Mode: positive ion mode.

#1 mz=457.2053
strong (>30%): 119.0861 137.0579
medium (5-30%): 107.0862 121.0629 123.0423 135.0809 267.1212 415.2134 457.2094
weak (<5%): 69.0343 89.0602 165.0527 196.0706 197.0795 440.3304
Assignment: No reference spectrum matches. Tentative formulas, best first: C20H34NaO10+, score 0.67. Top candidate: [M+Na]+ of C20H34O10. Under C20H34NaO10+: assigned ions: 267.1212 C12H20NaO5+, 137.0579 C6H10NaO2+, 135.0809 C9H11O+, 123.0423 C5H8NaO2+, 121.0629 C6H10NaO+, 119.0861 C9H11+, 107.0862 C8H11+. Retention time: 21.5 min.

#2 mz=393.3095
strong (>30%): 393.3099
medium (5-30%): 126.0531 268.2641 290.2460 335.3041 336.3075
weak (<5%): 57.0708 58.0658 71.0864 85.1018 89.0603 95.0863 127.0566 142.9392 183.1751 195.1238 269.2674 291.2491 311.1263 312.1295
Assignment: Likely Myristamidopropyl betaine, CCCCCCCCCCCCCC(=O)NCCC[N+](C)(C)CC(=O)[O-] or a close isomer (C21H42N2O3, [M+Na]+). Class: Carboxylic acids and derivatives. (p = 0.71). Retention time: 21.5 min.
Possible structures for C21H42N2O3 [M+Na]+ (probability): Myristamidopropyl betaine, CCCCCCCCCCCCCC(=O)NCCC[N+](C)(C)CC(=O)[O-], p=0.71; other, p=0.29
Peak formulas, by exact mass: m/z 57.0708 C4H9+; m/z 71.0864 C5H11+; m/z 95.0863 C7H11+; m/z 126.0531 C4H9NNaO2+; m/z 268.2641 C17H34NO+; m/z 290.2460 C17H33NNaO+; m/z 335.3041 C19H40N2NaO+ (C2H2O2 lost); m/z 393.3099 precursor

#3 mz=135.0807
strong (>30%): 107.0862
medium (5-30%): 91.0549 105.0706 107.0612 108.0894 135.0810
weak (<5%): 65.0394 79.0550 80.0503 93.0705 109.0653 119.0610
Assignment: Ion C9H11O+, likely [M+H]+ of C9H10O; structure open. Class: Benzene and substituted derivatives. (p = 0.87). Retention time: 21.5 min.
Possible structures for C9H10O [M+H]+ (probability): 3,4-Dimethylbenzaldehyde, Cc1ccc(C=O)cc1C, p=0.15; 2,4-Dimethylbenzaldehyde, Cc1ccc(C=O)c(C)c1, p=0.07; 3,5-Dimethylbenzaldehyde, Cc1cc(C)cc(C=O)c1, p=0.04; other, p=0.74
Peak formulas, by exact mass: m/z 79.0550 C6H7+ (C3H4O lost); m/z 91.0549 C7H7+ (C2H4O lost); m/z 105.0706 C8H9+ (CH2O lost); m/z 107.0862 C8H11+ (CO lost); m/z 109.0653 C7H9O+ (C2H2 lost); m/z 135.0810 precursor

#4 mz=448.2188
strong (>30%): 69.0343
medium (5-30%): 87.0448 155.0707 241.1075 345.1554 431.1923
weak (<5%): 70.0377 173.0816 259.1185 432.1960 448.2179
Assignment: [M+NH4]+ of C20H30O10; best candidate, uncertain: CC1CC(=O)OC(C)CC(=O)OC(C)CC(=O)OC(C)CC(=O)OC(C)CC(=O)O1. Class: Carboxylic acids and derivatives. (p = 0.52). Retention time: 21.5 min.
Possible structures for C20H30O10 [M+NH4]+ (probability): CC1CC(=O)OC(C)CC(=O)OC(C)CC(=O)OC(C)CC(=O)OC(C)CC(=O)O1, p=0.52; other, p=0.48
Peak formulas, by exact mass: m/z 69.0343 C4H5O+; m/z 87.0448 C4H7O2+; m/z 155.0707 C8H11O3+; m/z 241.1075 C12H17O5+; m/z 259.1185 C12H19O6+; m/z 345.1554 C16H25O8+; m/z 431.1923 C20H31O10+ (NH3 lost); m/z 448.2179 precursor

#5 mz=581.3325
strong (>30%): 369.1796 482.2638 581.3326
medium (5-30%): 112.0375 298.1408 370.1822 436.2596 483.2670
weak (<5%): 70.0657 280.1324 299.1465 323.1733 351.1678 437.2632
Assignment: Ion C30H46N4NaO6+, likely [M+Na]+ of C30H46N4O6; structure open. Class: Carboxylic acids and derivatives. (p = 0.87). Retention time: 21.5 min.
Peak formulas, by exact mass: m/z 70.0657 C4H8N+; m/z 112.0375 C3H7NNaO2+; m/z 280.1324 C16H19NNaO2+; m/z 298.1408 C13H20N3O5+; m/z 323.1733 C15H23N4O4+; m/z 436.2596 C24H35N3NaO3+; m/z 482.2638 C25H37N3NaO5+ (C5H9NO lost); m/z 581.3326 precursor

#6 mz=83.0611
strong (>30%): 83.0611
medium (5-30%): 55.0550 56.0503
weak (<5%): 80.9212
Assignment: Best ion formula, uncertain: C4H7N2+. (p = 0.86). Retention time: 21.5 min.
Peak formulas, by exact mass: m/z 56.0503 C3H6N+ (HCN lost); m/z 83.0611 precursor

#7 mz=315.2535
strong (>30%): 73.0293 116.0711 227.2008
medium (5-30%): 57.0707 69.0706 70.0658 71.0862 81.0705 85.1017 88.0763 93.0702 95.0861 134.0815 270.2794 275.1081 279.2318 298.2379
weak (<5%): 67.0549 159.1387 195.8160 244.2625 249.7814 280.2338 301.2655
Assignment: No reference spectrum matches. No formula scored well. Small ions: 95.0861 C7H11+, 93.0702 C7H9+, 88.0763 C4H10NO+, 85.1017 C6H13+, 81.0705 C6H9+, 71.0862 C5H11+, 70.0658 C4H8N+, 69.0706 C5H9+. Commonly read as 70.0658 (proline immonium), though other structures fit. Retention time: 21.5 min.

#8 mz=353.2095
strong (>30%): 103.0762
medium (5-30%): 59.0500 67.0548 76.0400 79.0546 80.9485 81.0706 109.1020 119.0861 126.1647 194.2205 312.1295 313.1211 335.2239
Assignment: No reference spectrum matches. Tentative formulas, best first: C16H34O6P+, score 0.59. Top candidate: [M+H]+ of C16H33O6P. Under C16H34O6P+: peaks explained: 119.0861 C9H11+, 109.1020 C8H13+, 103.0762 C5H11O2+, 81.0706 C6H9+, 79.0546 C6H7+, 67.0548 C5H7+, 59.0500 C3H7O+. Retention time: 21.5 min.

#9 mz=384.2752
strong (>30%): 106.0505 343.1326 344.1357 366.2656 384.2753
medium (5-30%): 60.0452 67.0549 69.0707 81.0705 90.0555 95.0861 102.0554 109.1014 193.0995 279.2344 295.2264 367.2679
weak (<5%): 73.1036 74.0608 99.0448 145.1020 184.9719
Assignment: Best ion formula, uncertain: C21H38NO5+. (p = 0.70). Retention time: 21.5 min.
Peak formulas, by exact mass: m/z 60.0452 C2H6NO+; m/z 67.0549 C5H7+; m/z 69.0707 C5H9+; m/z 81.0705 C6H9+; m/z 90.0555 C3H8NO2+; m/z 95.0861 C7H11+; m/z 99.0448 C5H7O2+; m/z 102.0554 C4H8NO2+; m/z 106.0505 C3H8NO3+; m/z 109.1014 C8H13+; m/z 145.1020 C11H13+; m/z 366.2656 C21H36NO4+ (H2O lost); m/z 384.2753 precursor

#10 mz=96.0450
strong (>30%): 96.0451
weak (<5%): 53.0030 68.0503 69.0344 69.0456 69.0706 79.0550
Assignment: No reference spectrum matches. No formula scored well. Losses from the precursor: HCN to 69.0344, CO to 68.0503. Retention time: 21.6 min.

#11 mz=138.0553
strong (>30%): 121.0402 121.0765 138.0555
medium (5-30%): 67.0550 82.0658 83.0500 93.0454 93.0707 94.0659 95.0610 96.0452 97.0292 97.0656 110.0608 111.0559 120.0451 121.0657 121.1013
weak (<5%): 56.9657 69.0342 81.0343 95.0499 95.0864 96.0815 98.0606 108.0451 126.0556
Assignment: Best ion formula, uncertain: C7H8NO2+. Much of the strong signal is not assigned to this ion. Retention time: 21.6 min.

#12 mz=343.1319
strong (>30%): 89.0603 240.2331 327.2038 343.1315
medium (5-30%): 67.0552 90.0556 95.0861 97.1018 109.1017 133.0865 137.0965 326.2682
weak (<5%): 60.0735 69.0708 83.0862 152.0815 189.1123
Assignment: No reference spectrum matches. No formula scored well. Small ions: 137.0965 C9H13O+, 133.0865 C6H13O3+, 109.1017 C8H13+, 97.1018 C7H13+, 95.0861 C7H11+, 90.0556 C3H8NO2+, 89.0603 C4H9O2+. Commonly read as 89.0603 (polyethylene glycol unit), though other structures fit. Retention time: 21.6 min.

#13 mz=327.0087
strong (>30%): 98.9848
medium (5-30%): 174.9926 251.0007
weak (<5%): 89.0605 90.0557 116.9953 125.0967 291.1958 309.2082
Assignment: The ion is C9H19Cl3O4P+. Retention time: 21.6 min.

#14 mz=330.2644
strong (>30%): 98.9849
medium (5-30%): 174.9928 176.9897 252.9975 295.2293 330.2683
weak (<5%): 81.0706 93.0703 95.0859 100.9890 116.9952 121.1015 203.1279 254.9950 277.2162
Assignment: Ion C18H36NO4+, likely [M+NH4]+ of C18H32O4; structure open. Much of the strong signal is not assigned to this ion. Retention time: 21.6 min.

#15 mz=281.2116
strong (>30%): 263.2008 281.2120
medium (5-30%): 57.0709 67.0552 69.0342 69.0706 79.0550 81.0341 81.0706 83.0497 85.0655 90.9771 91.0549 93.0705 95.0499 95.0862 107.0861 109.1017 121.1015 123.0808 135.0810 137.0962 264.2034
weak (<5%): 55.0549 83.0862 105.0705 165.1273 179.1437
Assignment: The ion is C17H29O3+. (p = 1.00). Retention time: 21.6 min.
Peak formulas, by exact mass: m/z 55.0549 C4H7+; m/z 57.0709 C4H9+; m/z 67.0552 C5H7+; m/z 69.0342 C4H5O+; m/z 69.0706 C5H9+; m/z 79.0550 C6H7+; m/z 81.0341 C5H5O+; m/z 81.0706 C6H9+; m/z 83.0497 C5H7O+; m/z 83.0862 C6H11+; m/z 85.0655 C5H9O+; m/z 91.0549 C7H7+; m/z 93.0705 C7H9+; m/z 95.0499 C6H7O+; m/z 95.0862 C7H11+; m/z 105.0705 C8H9+; m/z 107.0861 C8H11+; m/z 109.1017 C8H13+; m/z 121.1015 C9H13+; m/z 123.0808 C8H11O+; m/z 135.0810 C9H11O+; m/z 137.0962 C9H13O+; m/z 165.1273 C11H17O+; m/z 179.1437 C12H19O+; m/z 281.2120 precursor

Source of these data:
Source: Cyrtopodium glutiniferum
Acquired on: Q Exactive Plus
Preparation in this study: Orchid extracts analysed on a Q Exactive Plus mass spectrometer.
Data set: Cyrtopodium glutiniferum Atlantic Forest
